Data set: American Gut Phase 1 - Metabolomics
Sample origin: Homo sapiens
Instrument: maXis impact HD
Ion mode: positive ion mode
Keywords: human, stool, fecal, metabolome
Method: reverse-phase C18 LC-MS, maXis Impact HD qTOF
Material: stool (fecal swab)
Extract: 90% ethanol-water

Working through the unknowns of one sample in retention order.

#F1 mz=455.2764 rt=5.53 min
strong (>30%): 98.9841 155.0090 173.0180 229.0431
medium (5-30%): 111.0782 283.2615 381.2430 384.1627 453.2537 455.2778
Tentative composition C26H40NaO5+.

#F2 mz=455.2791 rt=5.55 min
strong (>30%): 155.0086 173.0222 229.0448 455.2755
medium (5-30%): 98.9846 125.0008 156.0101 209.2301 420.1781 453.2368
Tentative composition C28H39O5+. This scan alone may not settle the call. Some main peaks are unassigned, so the spectrum may be mixed.

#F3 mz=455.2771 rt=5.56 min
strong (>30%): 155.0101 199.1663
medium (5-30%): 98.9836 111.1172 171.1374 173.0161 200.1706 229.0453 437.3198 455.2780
Small ions: 111.1172 C8H15+. No formula scored well. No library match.

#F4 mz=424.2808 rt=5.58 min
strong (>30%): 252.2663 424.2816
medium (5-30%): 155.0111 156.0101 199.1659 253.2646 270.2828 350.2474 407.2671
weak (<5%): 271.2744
Tentative composition C20H43NO6P+.

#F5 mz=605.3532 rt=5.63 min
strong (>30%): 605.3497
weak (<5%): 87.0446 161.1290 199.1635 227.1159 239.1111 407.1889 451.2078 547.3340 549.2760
Tentative composition C28H54NaO12+. This scan alone may not settle the call.

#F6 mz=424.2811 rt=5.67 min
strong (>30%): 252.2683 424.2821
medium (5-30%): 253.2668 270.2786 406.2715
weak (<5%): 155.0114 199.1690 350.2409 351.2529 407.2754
Tentatively the lipid LPE O-15:1 (C20H42NO6P, [M+H]+). This scan alone may not settle the call.
Fragment ions: 199.1690: C12H23O2+ | 252.2683: C17H34N+ | 270.2786: C17H36NO+ | 406.2715: C20H41NO5P+ loss of H2O | 424.2821: precursor

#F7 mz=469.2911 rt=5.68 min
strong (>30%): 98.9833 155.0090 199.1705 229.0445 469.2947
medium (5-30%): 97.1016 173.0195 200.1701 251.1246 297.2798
Composition C22H46O8P+; not identified further. This scan alone may not settle the call.

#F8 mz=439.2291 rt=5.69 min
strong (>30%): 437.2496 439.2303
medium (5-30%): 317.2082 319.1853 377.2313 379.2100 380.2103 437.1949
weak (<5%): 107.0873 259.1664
Tentative composition C21H36NaO8+. This scan alone may not settle the call.
Fragment ions: 259.1664: C15H24NaO2+ | 317.2082: C18H30NaO3+ | 319.1853: C17H28NaO4+ | 377.2313: C20H34NaO5+ loss of CH2O3 | 439.2303: precursor

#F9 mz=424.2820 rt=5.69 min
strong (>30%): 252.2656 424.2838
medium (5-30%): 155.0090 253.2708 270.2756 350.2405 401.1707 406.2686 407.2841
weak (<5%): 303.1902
Tentative composition C20H43NO6P+.

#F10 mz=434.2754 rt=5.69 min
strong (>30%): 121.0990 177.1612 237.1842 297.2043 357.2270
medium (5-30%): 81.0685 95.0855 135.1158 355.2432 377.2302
C21H40NO8+; most likely C21H36O8 as [M+NH4]+. No structure assigned. This scan alone may not settle the call.
Fragment ions: 95.0855: C7H11+ | 135.1158: C10H15+ | 237.1842: C15H25O2+ | 297.2043: C17H29O4+ | 357.2270: C19H33O6+ loss of C2H7NO2

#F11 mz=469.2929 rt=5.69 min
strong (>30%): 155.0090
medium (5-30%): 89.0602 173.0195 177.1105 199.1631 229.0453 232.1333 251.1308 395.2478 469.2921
Composition C22H46O8P+; not identified further. This scan alone may not settle the call.

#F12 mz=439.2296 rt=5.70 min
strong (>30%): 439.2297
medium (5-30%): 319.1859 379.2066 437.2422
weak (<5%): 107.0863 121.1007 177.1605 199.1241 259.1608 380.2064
Tentative composition C21H36NaO8+.
Fragment ions: 107.0863: C8H11+ | 121.1007: C9H13+ | 319.1859: C17H28NaO4+ | 379.2066: C19H32NaO6+ loss of C2H4O2 | 439.2297: precursor

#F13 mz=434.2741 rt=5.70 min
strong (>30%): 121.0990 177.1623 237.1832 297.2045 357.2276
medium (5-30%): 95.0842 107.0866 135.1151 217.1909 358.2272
Composition C21H40NO8+; not identified further. This scan alone may not settle the call.

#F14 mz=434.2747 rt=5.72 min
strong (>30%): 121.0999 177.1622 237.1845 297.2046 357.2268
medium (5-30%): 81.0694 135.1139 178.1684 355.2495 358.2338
C21H40NO8+; most likely C21H36O8 as [M+NH4]+. No structure assigned. Class: Carboxylic acids and derivatives.
Fragment ions: 81.0694: C6H9+ | 237.1845: C15H25O2+ | 297.2046: C17H29O4+ | 357.2268: C19H33O6+ loss of C2H7NO2
Ranked candidates for C21H36O8 [M+NH4]+: [7-acetyloxy-4,4-bis(3-acetyloxypropyl)heptyl] acetate, CC(=O)OCCCC(CCCOC(C)=O)(CCCOC(C)=O)CCCOC(C)=O, p=0.07 | [(2S,3S,4R)-2,3,4-triacetyloxytridecyl] acetate, CCCCCCCCCC(OC(C)=O)C(OC(C)=O)C(COC(C)=O)OC(C)=O, p=0.05 | not listed, p=0.88

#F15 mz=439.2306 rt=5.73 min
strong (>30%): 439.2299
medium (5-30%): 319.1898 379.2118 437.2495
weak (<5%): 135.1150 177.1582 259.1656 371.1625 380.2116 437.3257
Tentative composition C21H36NaO8+.
